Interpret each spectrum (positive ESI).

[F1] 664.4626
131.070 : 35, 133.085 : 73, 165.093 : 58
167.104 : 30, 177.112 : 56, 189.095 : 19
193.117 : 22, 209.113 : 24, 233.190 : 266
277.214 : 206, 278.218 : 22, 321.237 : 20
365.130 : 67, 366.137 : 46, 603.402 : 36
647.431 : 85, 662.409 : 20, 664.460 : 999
Ion formula probably C34H66NO11+. Confidence 0.60. Retention 6.1 min.
Peak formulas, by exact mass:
  131.070 = C6H11O3+
  133.085 = C6H13O3+
  177.112 = C8H17O4+
  233.190 = C16H25O+
  277.214 = C18H29O2+
  366.137 = C14H24NO10+
  647.431 = C34H63O11+ (loss of NH3)
Ranked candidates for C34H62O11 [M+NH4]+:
  CC(C)(C)c1ccc(OCCOCCOCCOCCOCCOCCOCCOCCOCCOCCO)c(C(C)(C)C)c1 6%
  CCCCCCCCc1ccc(OCCOCCOCCOCCOCCOCCOCCOCCOCCOCCO)cc1 6%
  Oxtoxynol-10, CC(C)(C)CC(C)(C)c1ccc(OCCOCCOCCOCCOCCOCCOCCOCCOCCOCCO)cc1 4%
  not listed 84%

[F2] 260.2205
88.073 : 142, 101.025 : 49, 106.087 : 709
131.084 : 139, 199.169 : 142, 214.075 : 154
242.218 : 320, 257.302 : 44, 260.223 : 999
Likely formula C14H29NO3 ([M+H]+, ion C14H30NO3+). Confidence 0.81. Retention 4.5 min.
Peak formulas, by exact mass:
  106.087 = C4H12NO2+
  131.084 = C10H11+
  199.169 = C12H23O2+ (loss of C2H7NO)
  260.223 = C14H30NO3+ (precursor)
Ranked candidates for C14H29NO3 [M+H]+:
  N,N-bis(2-hydroxyethyl)decanamide, CCCCCCCCCC(=O)N(CCO)CCO 46%
  not listed 54%

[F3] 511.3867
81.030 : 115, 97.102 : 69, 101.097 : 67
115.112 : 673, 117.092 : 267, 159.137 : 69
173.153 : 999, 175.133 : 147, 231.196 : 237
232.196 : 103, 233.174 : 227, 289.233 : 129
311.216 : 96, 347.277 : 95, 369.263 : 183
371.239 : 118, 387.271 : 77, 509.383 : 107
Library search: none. Formula: undetermined. Fragments with one fitting formula: 117.092 C6H13O2+, 97.102 C7H13+. Retention 8.3 min.

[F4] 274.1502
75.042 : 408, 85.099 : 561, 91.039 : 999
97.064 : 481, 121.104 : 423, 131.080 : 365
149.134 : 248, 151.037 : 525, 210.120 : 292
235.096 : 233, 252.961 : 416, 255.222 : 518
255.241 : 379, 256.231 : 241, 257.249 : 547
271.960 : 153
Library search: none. Formula: undetermined. Fragments with one fitting formula: 149.134 C11H17+, 131.080 C5H11N2O2+. Retention 1.8 min.

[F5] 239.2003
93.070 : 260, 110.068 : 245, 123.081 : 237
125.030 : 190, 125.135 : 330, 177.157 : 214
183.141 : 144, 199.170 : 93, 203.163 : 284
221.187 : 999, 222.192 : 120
Likely formula C15H26O2 ([M+H]+, ion C15H27O2+). Retention 6.5 min.

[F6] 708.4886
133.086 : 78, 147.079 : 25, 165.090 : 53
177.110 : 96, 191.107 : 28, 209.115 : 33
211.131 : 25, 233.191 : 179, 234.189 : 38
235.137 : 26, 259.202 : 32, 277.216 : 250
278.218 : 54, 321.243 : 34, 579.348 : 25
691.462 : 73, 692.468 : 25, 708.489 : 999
Likely formula C36H66O12 ([M+NH4]+, ion C36H70NO12+). Confidence 0.85. Retention 6.1 min.
Peak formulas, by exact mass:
  133.086 = C6H13O3+
  165.090 = C10H13O2+
  191.107 = C12H15O2+
  209.115 = C12H17O3+
  211.131 = C12H19O3+
  233.191 = C16H25O+
  277.216 = C18H29O2+
  321.243 = C20H33O3+
  691.462 = C36H67O12+ (loss of NH3)
  708.489 = C36H70NO12+ (precursor)
Ranked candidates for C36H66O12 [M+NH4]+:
  Octoxynol-11, CC(C)(C)CC(C)(C)c1ccc(OCCOCCOCCOCCOCCOCCOCCOCCOCCOCCOCCO)cc1 44%
  CCCCCCCCc1ccc(OCCOCCOCCOCCOCCOCCOCCOCCOCCOCCOCCO)cc1 20%
  not listed 36%

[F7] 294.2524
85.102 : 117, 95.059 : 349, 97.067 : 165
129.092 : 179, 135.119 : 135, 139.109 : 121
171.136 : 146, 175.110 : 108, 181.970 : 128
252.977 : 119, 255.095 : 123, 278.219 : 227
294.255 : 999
Ion formula probably C17H32N3O+. This scan alone may not settle the call. Retention 4.7 min.

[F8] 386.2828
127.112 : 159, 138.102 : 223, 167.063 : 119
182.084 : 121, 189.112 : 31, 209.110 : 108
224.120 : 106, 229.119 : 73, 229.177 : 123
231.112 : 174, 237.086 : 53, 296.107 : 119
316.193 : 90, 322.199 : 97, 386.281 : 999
Ion formula probably C23H36N3O2+. This scan alone may not settle the call. Confidence 0.70. Retention 4.4 min.
Peak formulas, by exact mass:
  127.112 = C8H15O+
  138.102 = C7H12N3+
  231.112 = C13H15N2O2+
  386.281 = C23H36N3O2+ (precursor)

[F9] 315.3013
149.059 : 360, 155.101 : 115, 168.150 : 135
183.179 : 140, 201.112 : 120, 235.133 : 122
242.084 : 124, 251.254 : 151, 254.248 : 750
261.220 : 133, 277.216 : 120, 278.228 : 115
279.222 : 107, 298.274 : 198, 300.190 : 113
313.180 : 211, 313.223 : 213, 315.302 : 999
Composition C18H39N2O2+; not identified further. This scan alone may not settle the call. Retention 5.2 min.

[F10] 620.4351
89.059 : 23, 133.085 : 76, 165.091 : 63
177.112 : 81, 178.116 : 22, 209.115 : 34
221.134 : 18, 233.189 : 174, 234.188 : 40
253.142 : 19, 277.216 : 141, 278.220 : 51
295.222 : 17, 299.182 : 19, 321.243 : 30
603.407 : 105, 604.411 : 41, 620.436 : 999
[M+NH4]+ of C32H58O10; best candidate, uncertain: Igepal CA, CC(C)(C)CC(C)(C)c1ccc(OCCOCCOCCOCCOCCOCCOCCOCCOCCO)cc1. Likely class: Benzene and substituted derivatives. Confidence 0.55. Retention 6.1 min.
Peak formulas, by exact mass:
  89.059 = C4H9O2+
  133.085 = C6H13O3+
  165.091 = C10H13O2+
  177.112 = C8H17O4+
  233.189 = C16H25O+
  253.142 = C14H21O4+
  277.216 = C18H29O2+
  321.243 = C20H33O3+
  603.407 = C32H59O10+ (loss of NH3)
  620.436 = C32H62NO10+ (precursor)
Ranked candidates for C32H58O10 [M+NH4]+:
  Igepal CA, CC(C)(C)CC(C)(C)c1ccc(OCCOCCOCCOCCOCCOCCOCCOCCOCCO)cc1 55%
  CCCCCCCCc1ccc(OCCOCCOCCOCCOCCOCCOCCOCCOCCO)cc1 13%
  not listed 32%

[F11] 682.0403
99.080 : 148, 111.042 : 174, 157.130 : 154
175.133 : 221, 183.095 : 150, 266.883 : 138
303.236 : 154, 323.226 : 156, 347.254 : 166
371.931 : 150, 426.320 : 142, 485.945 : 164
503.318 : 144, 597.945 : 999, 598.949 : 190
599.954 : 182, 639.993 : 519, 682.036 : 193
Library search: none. Formula: undetermined. Neutral losses: C3H6 to 639.993. Retention 9.0 min.

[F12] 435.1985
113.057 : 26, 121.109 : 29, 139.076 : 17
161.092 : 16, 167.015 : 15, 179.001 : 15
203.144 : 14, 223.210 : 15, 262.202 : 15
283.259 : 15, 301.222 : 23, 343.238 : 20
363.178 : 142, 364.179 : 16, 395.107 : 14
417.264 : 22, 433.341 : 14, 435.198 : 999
Ion formula probably C21H32NaO8+. Retention 6.2 min.

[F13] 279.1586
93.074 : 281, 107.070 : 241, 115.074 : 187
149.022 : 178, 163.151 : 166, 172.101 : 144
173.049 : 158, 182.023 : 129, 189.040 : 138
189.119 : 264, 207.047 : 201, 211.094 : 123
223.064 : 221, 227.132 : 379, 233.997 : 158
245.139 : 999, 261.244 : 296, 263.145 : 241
Ion formula probably C16H23O4+. Much of the strong signal is not assigned to this ion. Retention 3.0 min.

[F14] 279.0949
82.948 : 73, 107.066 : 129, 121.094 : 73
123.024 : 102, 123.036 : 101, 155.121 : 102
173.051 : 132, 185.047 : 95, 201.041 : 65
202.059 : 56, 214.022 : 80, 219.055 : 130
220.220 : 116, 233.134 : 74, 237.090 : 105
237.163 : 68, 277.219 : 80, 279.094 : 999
Composition C18H16OP+; not identified further. This scan alone may not settle the call. Retention 4.5 min.

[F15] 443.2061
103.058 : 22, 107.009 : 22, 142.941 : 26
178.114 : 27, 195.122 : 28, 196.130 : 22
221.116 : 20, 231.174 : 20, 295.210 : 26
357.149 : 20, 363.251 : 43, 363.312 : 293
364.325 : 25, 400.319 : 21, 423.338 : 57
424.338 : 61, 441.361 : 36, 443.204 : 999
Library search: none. Formula: undetermined. Neutral losses: SO3 to 363.251. Retention 5.9 min.

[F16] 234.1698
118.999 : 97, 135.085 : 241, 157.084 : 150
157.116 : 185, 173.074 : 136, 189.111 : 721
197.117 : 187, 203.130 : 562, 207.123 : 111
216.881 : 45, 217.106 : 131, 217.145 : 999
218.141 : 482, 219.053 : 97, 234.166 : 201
Composition C11H24NO4+; not identified further. Another ion of the same compound would help confirm this. Retention 4.9 min.

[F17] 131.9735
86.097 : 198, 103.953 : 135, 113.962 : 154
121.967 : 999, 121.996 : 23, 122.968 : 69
Reads as inorganic or metal-containing ion. Confidence 0.80. Retention 9.4 min.

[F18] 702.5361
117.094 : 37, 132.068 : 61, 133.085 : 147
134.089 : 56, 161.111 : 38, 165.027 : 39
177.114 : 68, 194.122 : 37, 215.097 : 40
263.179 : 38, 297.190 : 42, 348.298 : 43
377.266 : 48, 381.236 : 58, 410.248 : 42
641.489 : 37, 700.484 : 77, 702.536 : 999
Ion formula probably C35H76NO12+. Another ion of the same compound would help confirm this. Retention 7.0 min.

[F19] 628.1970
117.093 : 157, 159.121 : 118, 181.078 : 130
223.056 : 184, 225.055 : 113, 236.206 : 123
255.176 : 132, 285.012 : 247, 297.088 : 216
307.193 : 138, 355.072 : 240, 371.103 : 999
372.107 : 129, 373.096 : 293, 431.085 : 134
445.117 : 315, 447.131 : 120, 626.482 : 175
Reads as siloxane background ion. This scan alone may not settle the call. Confidence 0.93. Retention 8.3 min.

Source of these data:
Organism: Homo sapiens
Acquired on: maXis
Preparation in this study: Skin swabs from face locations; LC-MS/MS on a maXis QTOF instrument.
Run details: material: facial skin swab; time: day 14, 88 hours after use; treatment: Colgate facial cleanser
Study: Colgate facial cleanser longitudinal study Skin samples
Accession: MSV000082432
